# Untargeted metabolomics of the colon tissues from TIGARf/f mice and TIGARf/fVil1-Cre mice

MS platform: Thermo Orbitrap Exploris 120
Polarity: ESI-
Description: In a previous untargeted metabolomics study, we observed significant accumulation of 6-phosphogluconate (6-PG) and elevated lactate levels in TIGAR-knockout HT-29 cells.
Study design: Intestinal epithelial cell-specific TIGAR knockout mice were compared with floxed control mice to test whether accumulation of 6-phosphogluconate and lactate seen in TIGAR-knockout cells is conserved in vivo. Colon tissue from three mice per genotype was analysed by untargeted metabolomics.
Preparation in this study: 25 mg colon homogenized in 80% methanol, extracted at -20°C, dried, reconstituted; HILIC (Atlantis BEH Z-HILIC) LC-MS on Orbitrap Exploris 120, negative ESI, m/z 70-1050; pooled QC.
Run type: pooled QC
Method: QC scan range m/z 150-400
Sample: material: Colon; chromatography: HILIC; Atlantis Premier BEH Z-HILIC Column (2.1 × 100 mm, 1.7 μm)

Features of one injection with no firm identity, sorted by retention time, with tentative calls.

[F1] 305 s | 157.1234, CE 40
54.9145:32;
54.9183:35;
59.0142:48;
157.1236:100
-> C9H17O2-; most likely C9H18O2 as [M-H]-. No structure assigned. The spectrum may be mixed.

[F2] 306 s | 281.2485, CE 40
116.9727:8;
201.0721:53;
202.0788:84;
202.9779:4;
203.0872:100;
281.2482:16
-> Composition C18H33O2-; not identified further. Some main peaks are unassigned, so the spectrum may be mixed. The spectrum may be mixed.

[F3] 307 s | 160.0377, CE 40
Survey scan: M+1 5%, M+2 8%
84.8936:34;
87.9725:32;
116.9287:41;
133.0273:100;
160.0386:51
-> Composition C5H2N7-; not identified further. A better scan would help confirm this.

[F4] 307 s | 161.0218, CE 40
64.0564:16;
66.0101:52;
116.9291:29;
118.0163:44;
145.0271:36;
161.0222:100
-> C5HN6O-; most likely C5H2N6O as [M-H]-. No structure assigned. The spectrum may be mixed.

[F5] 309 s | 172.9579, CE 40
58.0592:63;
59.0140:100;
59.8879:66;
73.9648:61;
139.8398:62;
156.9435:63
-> Likely inorganic or metal-containing ion.

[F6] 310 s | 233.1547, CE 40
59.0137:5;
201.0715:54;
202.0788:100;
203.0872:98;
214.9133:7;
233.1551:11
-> Best ion formula, uncertain: C15H21O2-. Some main peaks are unassigned, so the spectrum may be mixed. The spectrum may be mixed.

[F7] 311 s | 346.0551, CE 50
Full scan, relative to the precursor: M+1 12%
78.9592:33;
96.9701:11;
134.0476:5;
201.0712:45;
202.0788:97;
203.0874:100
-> Best ion formula, uncertain: C10H13N5O7P-. Some main peaks are unassigned, so the spectrum may be mixed.

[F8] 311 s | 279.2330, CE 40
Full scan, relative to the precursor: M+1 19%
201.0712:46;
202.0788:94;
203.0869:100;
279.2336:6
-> Best ion formula, uncertain: C18H31O2-. Some main peaks are unassigned, so the spectrum may be mixed.
